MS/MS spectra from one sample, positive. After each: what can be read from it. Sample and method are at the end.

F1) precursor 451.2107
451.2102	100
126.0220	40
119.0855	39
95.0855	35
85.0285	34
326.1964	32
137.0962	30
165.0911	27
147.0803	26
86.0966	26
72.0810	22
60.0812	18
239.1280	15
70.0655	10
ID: Best ion formula, uncertain: C19H35N2O8S+. A better scan would help confirm this. Estimated probability 0.72. RT 150 s.
Possible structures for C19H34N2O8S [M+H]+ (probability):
C[N+](C)(C)CC(CC(=O)[O-])OC(=O)CCCCCCC=CC(=O)NCCS(=O)(=O)O (in silico) 0.11
other 0.89
Fragment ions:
451.2102 = precursor
326.1964 = C17H28NO5+ (loss of C2H7NO3S)
239.1280 = C13H19O4+
165.0911 = C10H13O2+
147.0803 = C10H11O+
137.0962 = C9H13O+
126.0220 = C2H8NO3S+
119.0855 = C9H11+
95.0855 = C7H11+
86.0966 = C5H12N+
85.0285 = C4H5O2+
72.0810 = C4H10N+
70.0655 = C4H8N+
60.0812 = C3H10N+

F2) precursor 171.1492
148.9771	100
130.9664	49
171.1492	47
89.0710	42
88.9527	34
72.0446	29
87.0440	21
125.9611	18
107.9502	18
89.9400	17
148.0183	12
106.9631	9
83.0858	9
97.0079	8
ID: Ion C9H19N2O+, likely [M+H]+ of C9H18N2O; structure open. Much of the strong signal is not assigned to this ion. RT 151 s.

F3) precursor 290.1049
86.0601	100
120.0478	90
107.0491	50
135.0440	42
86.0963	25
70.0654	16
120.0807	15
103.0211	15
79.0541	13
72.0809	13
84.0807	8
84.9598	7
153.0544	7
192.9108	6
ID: Tentative formulas, best first: C12H20NO5S+, score 0.90. If right, neutral C12H19NO5S, [M+H]+. If C12H20NO5S+: fragment formulas: 153.0544 C8H9O3+, 135.0440 C8H7O2+, 120.0807 C8H10N+, 120.0478 C4H10NOS+, 107.0491 C7H7O+, 103.0211 C4H7OS+, 86.0963 C5H12N+, 86.0601 C4H8NO+, 84.0807 C5H10N+, 79.0541 C6H7+, 72.0809 C4H10N+, 70.0654 C4H8N+. RT 151 s.

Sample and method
Organism or sample type: Mus musculus
Mass spectrometer: Q Exactive
Study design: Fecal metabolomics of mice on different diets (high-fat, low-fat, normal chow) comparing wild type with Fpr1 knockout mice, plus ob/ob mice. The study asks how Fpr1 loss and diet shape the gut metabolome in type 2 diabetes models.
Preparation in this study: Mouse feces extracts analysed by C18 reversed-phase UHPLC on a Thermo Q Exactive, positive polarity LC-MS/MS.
Material: feces
Medium: high-fat diet
Project: SEED - Fpr1
